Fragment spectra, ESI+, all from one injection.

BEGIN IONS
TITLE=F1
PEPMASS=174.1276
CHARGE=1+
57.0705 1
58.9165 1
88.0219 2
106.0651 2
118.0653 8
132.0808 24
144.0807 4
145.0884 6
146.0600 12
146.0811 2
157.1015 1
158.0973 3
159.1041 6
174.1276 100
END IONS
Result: Likely 2,2,4-Trimethyl-1,2-dihydroquinoline, CC1=CC(C)(C)Nc2ccccc21 or a close isomer (C12H15N, [M+H]+). Estimated probability 0.74. RT = 189 s.
Candidates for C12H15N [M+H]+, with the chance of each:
  2,2,4-Trimethyl-1,2-dihydroquinoline, CC1=CC(C)(C)Nc2ccccc21: 0.38
  not listed: 0.62
Peaks:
  174.1276 C12H16N+ precursor
  159.1041 C11H13N+•
  158.0973 C11H12N+ loss of CH4
  157.1015 C12H13+ loss of NH3
  145.0884 C10H11N+•
  144.0807 C10H10N+ loss of C2H6
  132.0808 C9H10N+ loss of C3H6
  118.0653 C8H8N+ loss of C4H8
  106.0651 C7H8N+ loss of C5H8
  57.0705 C4H9+ loss of C8H7N

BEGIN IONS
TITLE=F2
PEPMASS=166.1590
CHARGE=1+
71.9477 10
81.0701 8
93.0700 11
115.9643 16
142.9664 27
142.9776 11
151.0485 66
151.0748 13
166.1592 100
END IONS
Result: Composition C11H20N+; not identified further. A better scan would help confirm this. RT = 197 s

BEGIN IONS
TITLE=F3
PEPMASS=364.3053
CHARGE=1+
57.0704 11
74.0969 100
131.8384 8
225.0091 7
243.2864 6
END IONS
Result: Tentative composition C19H42NO5+. Estimated probability 0.83. RT = 203 s.
Peaks:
  74.0969 C4H12N+
  57.0704 C4H9+

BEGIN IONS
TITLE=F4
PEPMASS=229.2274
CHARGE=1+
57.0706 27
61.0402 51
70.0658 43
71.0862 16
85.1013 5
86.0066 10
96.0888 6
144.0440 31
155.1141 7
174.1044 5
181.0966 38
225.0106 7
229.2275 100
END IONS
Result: Tentative composition C13H29N2O+. The call may need more than this one scan. Estimated probability 0.80. RT = 243 s.
Candidates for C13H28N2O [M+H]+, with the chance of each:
  dodecylurea, CCCCCCCCCCCCNC(N)=O: 0.51
  not listed: 0.49
Peaks:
  229.2275 C13H29N2O+ precursor
  85.1013 C6H13+ loss of C7H16N2O
  71.0862 C5H11+ loss of C8H18N2O
  70.0658 C4H8N+ loss of C9H21NO
  57.0706 C4H9+ loss of C9H20N2O

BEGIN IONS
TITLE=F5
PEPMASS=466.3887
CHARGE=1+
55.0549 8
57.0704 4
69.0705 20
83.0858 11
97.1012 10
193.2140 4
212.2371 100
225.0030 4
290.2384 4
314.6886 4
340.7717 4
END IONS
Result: Tentative composition C28H52NO4+. Estimated probability 0.58. RT = 243 s.
Peaks:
  212.2371 C14H30N+
  97.1012 C7H13+
  83.0858 C6H11+
  69.0705 C5H9+
  57.0704 C4H9+
  55.0549 C4H7+

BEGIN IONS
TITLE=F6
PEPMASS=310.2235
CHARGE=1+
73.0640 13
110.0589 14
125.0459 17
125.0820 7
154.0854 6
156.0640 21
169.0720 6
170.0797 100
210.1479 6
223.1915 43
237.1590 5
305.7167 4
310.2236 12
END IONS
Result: Candidate ion formulas, none certain: C15H28N5O2+ 0.52. The first would be C15H27N5O2 as [M+H]+. If C15H28N5O2+: assigned ions: 237.1590 C13H21N2O2+, 223.1915 C12H23N4+, 169.0720 C6H9N4O2+, 125.0820 C5H9N4+, 125.0459 C4H5N4O+, 73.0640 C4H9O+. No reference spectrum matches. RT = 253 s

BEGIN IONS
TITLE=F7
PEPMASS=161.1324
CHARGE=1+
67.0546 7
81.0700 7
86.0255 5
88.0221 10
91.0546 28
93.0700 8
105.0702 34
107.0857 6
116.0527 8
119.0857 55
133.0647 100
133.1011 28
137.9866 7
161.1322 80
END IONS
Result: Composition C12H17+; not identified further. Estimated probability 1.00. RT = 255 s.
Candidates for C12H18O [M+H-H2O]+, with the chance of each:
  1-ethenyl-2-methyl-5-prop-1-en-2-ylcyclohex-2-en-1-ol, C=CC1(O)CC(C(=C)C)CC=C1C: 0.13
  CC1(C)C2CC=C(C3(O)CC3)C1C2: 0.07
  3-(6,6-dimethyl-2-bicyclo[3.1.1]hept-2-enyl)prop-2-en-1-ol, CC1(C)C2CC=C(C=CCO)C1C2: 0.04
  4,7-dimethyl-2,3,4,4a,5,6-hexahydronaphthalen-2-ol, CC1=CC2=CC(O)CC(C)C2CC1: 0.03
  not listed: 0.73
Peaks:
  161.1322 C12H17+ precursor
  133.1011 C10H13+ loss of C2H4
  119.0857 C9H11+ loss of C3H6
  107.0857 C8H11+ loss of C4H6
  105.0702 C8H9+ loss of C4H8
  93.0700 C7H9+ loss of C5H8
  91.0546 C7H7+ loss of C5H10
  81.0700 C6H9+ loss of C6H8
  67.0546 C5H7+ loss of C7H10

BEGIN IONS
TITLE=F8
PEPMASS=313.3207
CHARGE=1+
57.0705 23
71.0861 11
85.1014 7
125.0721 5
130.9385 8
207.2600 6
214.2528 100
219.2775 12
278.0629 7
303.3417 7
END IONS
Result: Tentative composition C19H41N2O+. This ion alone may not settle the call. Estimated probability 0.73. RT = 258 s.
Peaks:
  214.2528 C14H32N+ loss of C5H9NO
  85.1014 C6H13+
  71.0861 C5H11+
  57.0705 C4H9+

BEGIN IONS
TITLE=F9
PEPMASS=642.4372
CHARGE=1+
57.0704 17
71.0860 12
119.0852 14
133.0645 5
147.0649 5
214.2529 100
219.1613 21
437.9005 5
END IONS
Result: Small ions: 133.0645 C9H9O+, 119.0852 C9H11+, 71.0860 C5H11+, 57.0704 C4H9+. Candidate ion formulas, none certain: C38H60NO7+ 0.17. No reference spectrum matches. RT = 259 s

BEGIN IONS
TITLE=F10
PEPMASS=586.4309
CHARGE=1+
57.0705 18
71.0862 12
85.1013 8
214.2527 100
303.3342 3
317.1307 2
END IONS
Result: Tentative composition C32H60NO8+. Estimated probability 0.51. RT = 262 s.
Peaks:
  214.2527 C14H32N+
  85.1013 C6H13+
  71.0862 C5H11+
  57.0705 C4H9+

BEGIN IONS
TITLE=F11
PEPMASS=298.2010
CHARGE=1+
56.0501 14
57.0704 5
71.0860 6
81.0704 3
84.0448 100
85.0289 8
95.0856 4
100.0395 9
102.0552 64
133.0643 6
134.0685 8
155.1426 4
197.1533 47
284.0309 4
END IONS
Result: Tentatively 3-oxo-C12 homoserine lactone, CCCCCCCCCC(=O)CC(=O)NC1CCOC1=O or a related isomer (C16H27NO4, [M+H]+). Estimated probability 0.52. RT = 267 s.
Candidates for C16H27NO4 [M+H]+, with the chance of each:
  3-oxo-C12 homoserine lactone, CCCCCCCCCC(=O)CC(=O)NC1CCOC1=O: 0.22
  CCCCCCCCCC(=O)CC(=O)NC1CCC(=O)O1 (in silico): 0.08
  not listed: 0.70
Peaks:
  197.1533 C12H21O2+ loss of C4H7NO2
  133.0643 C9H9O+ loss of C7H19NO3
  102.0552 C4H8NO2+ loss of C12H20O2
  100.0395 C4H6NO2+ loss of C12H22O2
  85.0289 C4H5O2+
  84.0448 C4H6NO+
  71.0860 C5H11+
  57.0704 C4H9+
  56.0501 C3H6N+

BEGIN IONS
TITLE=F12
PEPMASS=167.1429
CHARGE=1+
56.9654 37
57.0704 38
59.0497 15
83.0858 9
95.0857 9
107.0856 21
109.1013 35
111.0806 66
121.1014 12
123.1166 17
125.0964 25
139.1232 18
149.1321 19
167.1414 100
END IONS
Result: Neutral losses: H2O to 149.1321, C3H6 to 125.0964, C2H6O to 121.1014, C4H8 to 111.0806. Small ions: 139.1232 C8H15N2+, 125.0964 C8H13O+, 123.1166 C9H15+, 121.1014 C9H13+, 111.0806 C7H11O+, 109.1013 C8H13+, 107.0856 C8H11+, 95.0857 C7H11+, 83.0858 C6H11+. No confident formula. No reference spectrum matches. RT = 269 s

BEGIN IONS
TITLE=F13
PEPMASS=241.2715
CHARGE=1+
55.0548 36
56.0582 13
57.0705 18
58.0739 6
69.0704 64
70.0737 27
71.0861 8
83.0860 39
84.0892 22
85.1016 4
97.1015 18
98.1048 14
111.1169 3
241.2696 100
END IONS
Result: Composition C16H34N+; not identified further. What was isolated is the M+1 isotope of that ion. Estimated probability 0.98. RT = 270 s

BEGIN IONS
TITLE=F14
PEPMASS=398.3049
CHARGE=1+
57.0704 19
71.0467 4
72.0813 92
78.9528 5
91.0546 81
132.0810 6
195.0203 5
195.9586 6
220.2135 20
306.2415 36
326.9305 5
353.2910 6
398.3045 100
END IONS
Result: Tentatively CC(C)CC(C)(C)c1ccc(OCCOCC[N+](C)(C)Cc2ccccc2)cc1 or a related isomer (C26H40NO2, [M]+). Estimated probability 0.51. RT = 271 s.
Candidates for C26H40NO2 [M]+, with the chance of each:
  CC(C)CC(C)(C)c1ccc(OCCOCC[N+](C)(C)Cc2ccccc2)cc1: 0.34
  CC(CC(C)(C)C)c1ccc(OCCOCC[N+](C)(C)Cc2ccccc2)cc1: 0.11
  CC(C)(C)C(C)(C)c1ccc(OCCOCC[N+](C)(C)Cc2ccccc2)cc1: 0.11
  not listed: 0.44
Peaks:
  398.3045 C26H40NO2+ precursor
  132.0810 C9H10N+
  91.0546 C7H7+
  72.0813 C4H10N+
  57.0704 C4H9+

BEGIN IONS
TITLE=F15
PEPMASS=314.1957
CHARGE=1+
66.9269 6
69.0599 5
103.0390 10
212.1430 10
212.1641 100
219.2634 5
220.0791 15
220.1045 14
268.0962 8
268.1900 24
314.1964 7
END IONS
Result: Tentative composition C16H28NO5+. Estimated probability 0.68. RT = 277 s.
Peaks:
  314.1964 C16H28NO5+ precursor
  268.1900 C15H26NO3+ loss of CH2O2
  212.1641 C12H22NO2+ loss of C4H6O3
  212.1430 C15H18N+ loss of CH10O5
  103.0390 C4H7O3+

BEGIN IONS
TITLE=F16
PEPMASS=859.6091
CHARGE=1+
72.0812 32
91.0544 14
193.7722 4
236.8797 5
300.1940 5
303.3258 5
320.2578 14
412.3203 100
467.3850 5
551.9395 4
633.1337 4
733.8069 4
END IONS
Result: Small ions: 91.0544 C7H7+, 72.0812 C4H10N+. No confident formula. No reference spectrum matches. RT = 280 s

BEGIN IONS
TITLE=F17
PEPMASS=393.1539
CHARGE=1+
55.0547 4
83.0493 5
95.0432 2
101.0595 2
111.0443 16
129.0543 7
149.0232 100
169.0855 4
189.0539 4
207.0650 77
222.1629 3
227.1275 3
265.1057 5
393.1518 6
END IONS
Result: Tentative composition C20H25O8+. Estimated probability 0.64. RT = 299 s.
Candidates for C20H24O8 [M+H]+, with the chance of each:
  O=C1CCCCC(=O)OCCCOC(=O)c2ccccc2C(=O)OCCCO1 (in silico): 0.12
  O=C1CCCCC(=O)OCCCOC(=O)c2ccc(cc2)C(=O)OCCCO1 (in silico): 0.03
  not listed: 0.85
Peaks:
  393.1518 C20H25O8+ precursor
  207.0650 C11H11O4+ loss of C9H14O4
  189.0539 C11H9O3+
  169.0855 C9H13O3+
  149.0232 C8H5O3+
  129.0543 C6H9O3+
  111.0443 C6H7O2+
  83.0493 C5H7O+

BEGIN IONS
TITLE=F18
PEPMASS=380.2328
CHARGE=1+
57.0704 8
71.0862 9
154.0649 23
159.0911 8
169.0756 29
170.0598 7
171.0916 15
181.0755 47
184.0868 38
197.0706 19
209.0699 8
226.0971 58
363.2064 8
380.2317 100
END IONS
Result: Tentative composition C23H30N3O2+. Estimated probability 0.63. RT = 313 s.
Peaks:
  380.2317 C23H30N3O2+ precursor
  363.2064 C23H27N2O2+ loss of NH3
  226.0971 C13H12N3O+ loss of C10H18O
  197.0706 C12H9N2O+ loss of C11H21NO
  184.0868 C11H10N3+ loss of C12H20O2
  181.0755 C12H9N2+ loss of C11H21NO2
  171.0916 C11H11N2+
  170.0598 C11H8NO+
  169.0756 C11H9N2+
  159.0911 C10H11N2+
  154.0649 C11H8N+
  71.0862 C5H11+
  57.0704 C4H9+

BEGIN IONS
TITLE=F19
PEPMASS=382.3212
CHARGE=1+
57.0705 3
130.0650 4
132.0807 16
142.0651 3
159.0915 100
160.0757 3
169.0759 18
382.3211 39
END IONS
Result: Candidate ion formulas, none certain: C25H40N3+ 0.86. The first would be C25H39N3 as [M+H]+. If C25H40N3+: peaks explained: 169.0759 C11H9N2+, 159.0915 C10H11N2+, 132.0807 C9H10N+, 130.0650 C9H8N+. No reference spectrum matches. RT = 315 s

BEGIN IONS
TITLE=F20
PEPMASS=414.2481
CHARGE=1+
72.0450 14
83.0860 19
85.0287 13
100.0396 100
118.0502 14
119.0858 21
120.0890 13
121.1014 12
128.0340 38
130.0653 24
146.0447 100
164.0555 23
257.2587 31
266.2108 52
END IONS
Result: Tentative composition C21H36NO7+. Estimated probability 0.59. RT = 320 s.
Peaks:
  266.2108 C16H28NO2+ loss of C5H8O5
  164.0555 C5H10NO5+
  146.0447 C5H8NO4+
  130.0653 C9H8N+
  128.0340 C5H6NO3+
  121.1014 C9H13+
  119.0858 C9H11+
  118.0502 C4H8NO3+
  100.0396 C4H6NO2+
  85.0287 C4H5O2+
  83.0860 C6H11+
  72.0450 C3H6NO+

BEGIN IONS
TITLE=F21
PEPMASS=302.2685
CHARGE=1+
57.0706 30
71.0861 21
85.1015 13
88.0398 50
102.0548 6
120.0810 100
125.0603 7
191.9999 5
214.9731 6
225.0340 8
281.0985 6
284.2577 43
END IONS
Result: Tentatively 3-hydroxy-2-(tetradecylamino)propanoic acid, CCCCCCCCCCCCCCNC(CO)C(=O)O or a related isomer (C17H35NO3, [M+H]+). Estimated probability 0.64. RT = 321 s.
Candidates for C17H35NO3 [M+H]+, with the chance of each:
  3-hydroxy-2-(tetradecylamino)propanoic acid, CCCCCCCCCCCCCCNC(CO)C(=O)O: 0.26
  CCCCCCCCCCCCCNC(C(=O)O)C(C)O: 0.12
  not listed: 0.62
Peaks:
  284.2577 C17H34NO2+ loss of H2O
  125.0603 C7H9O2+ loss of C10H27NO
  120.0810 C8H10N+ loss of C9H26O3
  102.0548 C4H8NO2+
  88.0398 C3H6NO2+
  85.1015 C6H13+
  71.0861 C5H11+
  57.0706 C4H9+

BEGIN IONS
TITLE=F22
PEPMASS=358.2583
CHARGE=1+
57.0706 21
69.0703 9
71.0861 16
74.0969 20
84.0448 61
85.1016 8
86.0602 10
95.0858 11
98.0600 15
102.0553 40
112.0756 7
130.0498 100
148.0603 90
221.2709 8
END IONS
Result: Likely 2-(tetradecanoylamino)pentanedioic acid, CCCCCCCCCCCCCC(=O)NC(CCC(=O)O)C(=O)O or a close isomer (C19H35NO5, [M+H]+). Estimated probability 0.82. RT = 326 s.
Candidates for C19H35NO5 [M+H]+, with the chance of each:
  2-(tetradecanoylamino)pentanedioic acid, CCCCCCCCCCCCCC(=O)NC(CCC(=O)O)C(=O)O: 0.82
  not listed: 0.18
Peaks:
  148.0603 C5H10NO4+
  130.0498 C5H8NO3+
  112.0756 C6H10NO+
  102.0553 C4H8NO2+
  98.0600 C5H8NO+
  95.0858 C7H11+
  86.0602 C4H8NO+
  85.1016 C6H13+
  84.0448 C4H6NO+
  74.0969 C4H12N+
  71.0861 C5H11+
  69.0703 C5H9+
  57.0706 C4H9+

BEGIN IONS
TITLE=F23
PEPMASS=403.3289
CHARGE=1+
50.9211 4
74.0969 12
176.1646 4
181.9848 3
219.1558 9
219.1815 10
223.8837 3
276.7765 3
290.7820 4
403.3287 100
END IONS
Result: Composition C23H44N2NaO2+; not identified further. This ion alone may not settle the call. RT = 326 s

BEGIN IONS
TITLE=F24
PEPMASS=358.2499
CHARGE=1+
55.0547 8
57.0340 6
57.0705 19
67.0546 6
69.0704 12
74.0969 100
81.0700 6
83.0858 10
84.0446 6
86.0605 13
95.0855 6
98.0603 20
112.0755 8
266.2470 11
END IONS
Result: Small ions: 112.0755 C6H10NO+, 98.0603 C5H8NO+, 95.0855 C7H11+, 86.0605 C4H8NO+, 84.0446 C4H6NO+, 83.0858 C6H11+, 81.0700 C6H9+, 74.0969 C4H12N+, 69.0704 C5H9+, 67.0546 C5H7+, 57.0340 C3H5O+, 55.0547 C4H7+. Candidate ion formulas, none certain: C19H37NO3P+ 0.08. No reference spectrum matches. RT = 329 s

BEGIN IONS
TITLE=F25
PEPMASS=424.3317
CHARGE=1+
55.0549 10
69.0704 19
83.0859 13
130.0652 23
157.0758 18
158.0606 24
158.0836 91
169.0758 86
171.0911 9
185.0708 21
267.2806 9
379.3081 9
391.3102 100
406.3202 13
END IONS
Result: Tentative composition C27H42N3O+. Estimated probability 0.51. RT = 332 s.
Peaks:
  267.2806 C17H35N2+ loss of C10H7NO
  185.0708 C11H9N2O+
  171.0911 C11H11N2+
  169.0758 C11H9N2+
  158.0836 C10H10N2+•
  158.0606 C10H8NO+
  157.0758 C10H9N2+
  130.0652 C9H8N+
  83.0859 C6H11+
  69.0704 C5H9+
  55.0549 C4H7+

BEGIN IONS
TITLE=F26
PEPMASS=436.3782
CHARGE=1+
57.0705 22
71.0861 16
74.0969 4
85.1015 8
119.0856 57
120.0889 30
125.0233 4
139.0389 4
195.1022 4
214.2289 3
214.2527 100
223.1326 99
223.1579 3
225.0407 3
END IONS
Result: Tentative composition C27H50NO3+. Estimated probability 0.79. RT = 334 s.
Peaks:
  223.1326 C13H19O3+
  214.2527 C14H32N+
  139.0389 C7H7O3+
  125.0233 C6H5O3+
  119.0856 C9H11+
  85.1015 C6H13+
  74.0969 C4H12N+
  71.0861 C5H11+
  57.0705 C4H9+

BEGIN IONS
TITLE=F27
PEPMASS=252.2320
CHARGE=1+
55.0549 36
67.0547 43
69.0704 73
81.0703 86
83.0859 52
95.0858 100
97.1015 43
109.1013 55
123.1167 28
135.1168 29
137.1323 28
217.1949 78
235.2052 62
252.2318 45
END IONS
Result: A weak lead: FA 16:2 amide, C16H29NO, [M+H]+. Estimated probability 0.54. RT = 336 s.
Peaks:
  252.2318 C16H30NO+ precursor
  235.2052 C16H27O+ loss of NH3
  217.1949 C16H25+ loss of H2O + NH3
  137.1323 C10H17+ loss of C6H13NO
  135.1168 C10H15+ loss of C6H15NO
  123.1167 C9H15+ loss of C7H15NO
  109.1013 C8H13+ loss of C8H17NO
  97.1015 C7H13+ loss of C9H17NO
  95.0858 C7H11+ loss of C9H19NO
  83.0859 C6H11+ loss of C10H19NO
  81.0703 C6H9+ loss of C10H21NO
  69.0704 C5H9+ loss of C11H21NO
  67.0547 C5H7+ loss of C11H23NO
  55.0549 C4H7+ loss of C12H23NO

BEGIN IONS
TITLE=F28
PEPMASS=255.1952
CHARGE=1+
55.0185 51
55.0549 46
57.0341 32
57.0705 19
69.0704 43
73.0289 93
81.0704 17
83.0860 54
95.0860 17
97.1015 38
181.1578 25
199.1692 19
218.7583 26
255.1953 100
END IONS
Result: Probably MG 12:1, C15H28O4, as [M+H-H2O]+. Estimated probability 0.77. RT = 337 s.
Peaks:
  255.1953 C15H27O3+ precursor
  199.1692 C12H23O2+ loss of C3H4O
  97.1015 C7H13+ loss of C8H14O3
  95.0860 C7H11+ loss of C8H16O3
  83.0860 C6H11+ loss of C9H16O3
  81.0704 C6H9+ loss of C9H18O3
  73.0289 C3H5O2+ loss of C12H22O
  69.0704 C5H9+ loss of C10H18O3
  57.0705 C4H9+ loss of C11H18O3
  57.0341 C3H5O+ loss of C12H22O2
  55.0549 C4H7+
  55.0185 C3H3O+

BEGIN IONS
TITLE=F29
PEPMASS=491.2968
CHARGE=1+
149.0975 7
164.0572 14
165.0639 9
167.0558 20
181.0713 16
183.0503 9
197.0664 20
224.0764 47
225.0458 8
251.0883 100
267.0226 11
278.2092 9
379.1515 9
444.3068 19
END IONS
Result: Small ions: 164.0572 C6H6N5O+. No confident formula. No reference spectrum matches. RT = 339 s

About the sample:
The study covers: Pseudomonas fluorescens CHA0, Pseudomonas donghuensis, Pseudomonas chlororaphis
Mass spectrometer: Q Exactive HF
Preparation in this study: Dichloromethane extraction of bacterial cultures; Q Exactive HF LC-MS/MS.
Extract: dichloromethane
Dataset: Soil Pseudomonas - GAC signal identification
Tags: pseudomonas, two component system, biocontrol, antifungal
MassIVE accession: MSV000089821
